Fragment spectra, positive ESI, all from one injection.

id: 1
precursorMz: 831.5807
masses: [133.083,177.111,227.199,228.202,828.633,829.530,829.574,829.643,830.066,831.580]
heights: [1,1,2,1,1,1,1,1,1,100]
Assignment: Best ion formula, uncertain: C45H83O13+. Eluted at 369 s.

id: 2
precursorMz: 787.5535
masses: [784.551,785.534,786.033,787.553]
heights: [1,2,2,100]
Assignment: Best ion formula, uncertain: C45H81NaO7P+. This ion alone may not settle the call. Eluted at 371 s.

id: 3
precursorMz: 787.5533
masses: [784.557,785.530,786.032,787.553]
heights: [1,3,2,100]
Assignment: Best ion formula, uncertain: C45H81NaO7P+. This ion alone may not settle the call. Eluted at 372 s.

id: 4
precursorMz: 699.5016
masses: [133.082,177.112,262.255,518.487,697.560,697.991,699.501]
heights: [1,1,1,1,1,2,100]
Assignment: Likely inorganic or metal-containing ion. A better scan would help confirm this. Confidence 0.77. Eluted at 374 s.

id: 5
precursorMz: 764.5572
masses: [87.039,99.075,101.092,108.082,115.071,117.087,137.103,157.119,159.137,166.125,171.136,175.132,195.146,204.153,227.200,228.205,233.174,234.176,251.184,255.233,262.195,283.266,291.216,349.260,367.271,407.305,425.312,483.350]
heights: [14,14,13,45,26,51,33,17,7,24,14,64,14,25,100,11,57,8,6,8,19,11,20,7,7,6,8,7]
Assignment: Likely the lipid HexCer 36:2;O3 (C42H79NO9, [M+Na]+). This ion alone may not settle the call. Confidence 0.86. Eluted at 374 s.
Annotated peaks: 108.082: C7H10N+; 159.137: C9H19O2+; 171.136: C10H19O2+; 175.132: C9H19O3+; 227.200: C14H27O2+; 233.174: C12H25O4+; 251.184: C12H27O5+; 255.233: C16H31O2+; 291.216: C15H31O5+; 483.350: C24H51O9+

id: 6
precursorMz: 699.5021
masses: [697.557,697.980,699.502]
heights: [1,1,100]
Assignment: Likely inorganic or metal-containing ion. A better scan would help confirm this. Confidence 0.78. Eluted at 375 s.

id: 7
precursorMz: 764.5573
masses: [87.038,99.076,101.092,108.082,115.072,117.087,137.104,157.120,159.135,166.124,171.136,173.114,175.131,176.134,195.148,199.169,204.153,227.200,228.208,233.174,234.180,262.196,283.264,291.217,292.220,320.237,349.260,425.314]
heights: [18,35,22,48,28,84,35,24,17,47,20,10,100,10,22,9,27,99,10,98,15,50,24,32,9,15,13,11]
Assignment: Likely the lipid HexCer 36:2;O3 (C42H79NO9, [M+Na]+). This ion alone may not settle the call. Confidence 0.79. Eluted at 375 s.
Annotated peaks: 157.120: C9H17O2+; 171.136: C10H19O2+; 175.131: C9H19O3+; 199.169: C12H23O2+; 227.200: C14H27O2+; 233.174: C12H25O4+; 234.180: C13H25NNaO+; 283.264: C18H35O2+; 320.237: C23H30N+

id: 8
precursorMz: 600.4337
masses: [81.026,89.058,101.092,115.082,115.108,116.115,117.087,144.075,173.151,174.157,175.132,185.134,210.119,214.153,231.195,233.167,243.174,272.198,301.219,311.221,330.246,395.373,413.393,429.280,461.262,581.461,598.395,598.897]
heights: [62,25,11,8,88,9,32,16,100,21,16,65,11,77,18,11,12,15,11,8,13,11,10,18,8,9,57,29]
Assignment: Low-mass fragments fit 144.075 C5H10N3O2+, 89.058 C4H9O2+. No confident formula. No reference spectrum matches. Eluted at 377 s.

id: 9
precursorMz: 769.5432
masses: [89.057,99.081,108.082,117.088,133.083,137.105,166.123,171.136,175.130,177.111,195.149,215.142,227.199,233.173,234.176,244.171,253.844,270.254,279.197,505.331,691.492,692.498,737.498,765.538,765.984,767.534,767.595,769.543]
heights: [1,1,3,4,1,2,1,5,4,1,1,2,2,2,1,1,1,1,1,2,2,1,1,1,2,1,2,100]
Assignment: Precursor loses C6H6 to 691.492. Low-mass fragments fit 166.123 C10H16NO+, 108.082 C7H10N+. No confident formula. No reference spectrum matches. Eluted at 378 s.

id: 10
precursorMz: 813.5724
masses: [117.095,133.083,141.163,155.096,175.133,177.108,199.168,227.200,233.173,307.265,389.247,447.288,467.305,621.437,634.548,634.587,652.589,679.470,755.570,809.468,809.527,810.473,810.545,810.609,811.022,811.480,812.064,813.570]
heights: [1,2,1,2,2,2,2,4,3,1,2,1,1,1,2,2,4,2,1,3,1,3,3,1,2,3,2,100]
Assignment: Low-mass fragments fit 141.163 C10H21+. No confident formula. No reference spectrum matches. Eluted at 379 s.

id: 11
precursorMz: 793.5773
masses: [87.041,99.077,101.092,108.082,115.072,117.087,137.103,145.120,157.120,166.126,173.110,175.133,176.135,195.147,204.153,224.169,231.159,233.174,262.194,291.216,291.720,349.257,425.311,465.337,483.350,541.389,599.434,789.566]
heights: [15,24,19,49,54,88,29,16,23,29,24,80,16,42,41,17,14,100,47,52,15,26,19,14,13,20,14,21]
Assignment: Best ion formula, uncertain: C44H83NaO8P+. This ion alone may not settle the call. Eluted at 380 s.

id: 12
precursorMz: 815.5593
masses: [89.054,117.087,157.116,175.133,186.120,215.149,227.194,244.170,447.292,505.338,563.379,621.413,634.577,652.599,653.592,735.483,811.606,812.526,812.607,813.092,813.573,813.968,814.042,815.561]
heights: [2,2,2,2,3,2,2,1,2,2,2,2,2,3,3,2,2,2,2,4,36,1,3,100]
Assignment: Best ion formula, uncertain: C46H81NaO8P+. This ion alone may not settle the call. Eluted at 380 s.

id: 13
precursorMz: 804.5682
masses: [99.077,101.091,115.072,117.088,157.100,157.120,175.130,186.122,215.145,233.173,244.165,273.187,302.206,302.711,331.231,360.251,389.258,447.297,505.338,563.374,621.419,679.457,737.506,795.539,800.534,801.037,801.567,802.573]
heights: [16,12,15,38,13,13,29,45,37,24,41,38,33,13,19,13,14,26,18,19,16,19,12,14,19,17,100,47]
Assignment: Best ion formula, uncertain: C45H79N3O7P+. This ion alone may not settle the call. Confidence 0.56. Eluted at 382 s.
Annotated peaks: 157.100: C12H13+; 186.122: C8H16N3O2+; 233.173: C12H25O4+; 244.165: C11H22N3O3+; 273.187: C18H25O2+; 302.206: C14H28N3O4+; 621.419: C36H62O6P+

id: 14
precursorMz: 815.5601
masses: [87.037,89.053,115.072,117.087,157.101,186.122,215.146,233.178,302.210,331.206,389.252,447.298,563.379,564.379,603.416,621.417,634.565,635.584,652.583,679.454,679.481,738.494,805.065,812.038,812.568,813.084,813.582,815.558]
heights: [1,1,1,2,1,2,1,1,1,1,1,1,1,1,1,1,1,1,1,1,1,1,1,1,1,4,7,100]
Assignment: Best ion formula, uncertain: C46H81NaO8P+. This ion alone may not settle the call. Eluted at 382 s.

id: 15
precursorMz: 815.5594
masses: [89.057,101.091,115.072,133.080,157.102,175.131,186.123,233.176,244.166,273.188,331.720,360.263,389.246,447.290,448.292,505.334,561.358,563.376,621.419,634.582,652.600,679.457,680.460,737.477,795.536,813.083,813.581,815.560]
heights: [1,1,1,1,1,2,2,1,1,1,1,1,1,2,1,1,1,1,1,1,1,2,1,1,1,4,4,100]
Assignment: Best ion formula, uncertain: C46H81NaO8P+. This ion alone may not settle the call. Eluted at 383 s.

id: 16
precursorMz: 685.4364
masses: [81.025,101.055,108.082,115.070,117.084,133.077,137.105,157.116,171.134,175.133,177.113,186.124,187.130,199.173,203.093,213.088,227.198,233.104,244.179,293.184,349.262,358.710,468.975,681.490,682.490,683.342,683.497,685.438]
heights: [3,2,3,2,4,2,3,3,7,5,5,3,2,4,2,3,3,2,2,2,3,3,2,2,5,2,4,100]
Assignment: Best ion formula, uncertain: C42H63NaO4P+. This ion alone may not settle the call. Eluted at 384 s.

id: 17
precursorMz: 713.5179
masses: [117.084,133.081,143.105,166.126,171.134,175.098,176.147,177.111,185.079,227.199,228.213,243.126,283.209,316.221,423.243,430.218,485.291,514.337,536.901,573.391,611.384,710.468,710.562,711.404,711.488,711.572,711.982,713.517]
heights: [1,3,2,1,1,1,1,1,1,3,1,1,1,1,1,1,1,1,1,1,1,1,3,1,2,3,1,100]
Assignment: Best ion formula, uncertain: C38H74NaO10+. This ion alone may not settle the call. Eluted at 387 s.

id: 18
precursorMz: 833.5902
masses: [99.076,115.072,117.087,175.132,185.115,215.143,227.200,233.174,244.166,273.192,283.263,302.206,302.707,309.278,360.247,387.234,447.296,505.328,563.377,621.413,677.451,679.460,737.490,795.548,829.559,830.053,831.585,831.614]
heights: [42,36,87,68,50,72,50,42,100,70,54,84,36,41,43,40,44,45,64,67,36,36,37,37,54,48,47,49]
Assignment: Tentatively the lipid PC 40:7 (C48H82NO8P, [M+H]+). What was isolated is the M+1 isotope of that ion. Confidence 0.54. Eluted at 389 s.

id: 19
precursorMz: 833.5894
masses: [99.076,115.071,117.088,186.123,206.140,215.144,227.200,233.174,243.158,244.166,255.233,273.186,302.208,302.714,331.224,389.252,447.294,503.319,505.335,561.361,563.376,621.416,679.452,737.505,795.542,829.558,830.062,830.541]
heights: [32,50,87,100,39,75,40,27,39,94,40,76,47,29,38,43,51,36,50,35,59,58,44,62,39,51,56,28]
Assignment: Tentatively the lipid PC 40:7 (C48H82NO8P, [M+H]+). What was isolated is the M+1 isotope of that ion. Confidence 0.53. Eluted at 390 s.

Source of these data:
Source: Homo sapiens
Mass spectrometer: maXis
Material: skin
Clinical group: healthy
Title: DrugMetabolism
MassIVE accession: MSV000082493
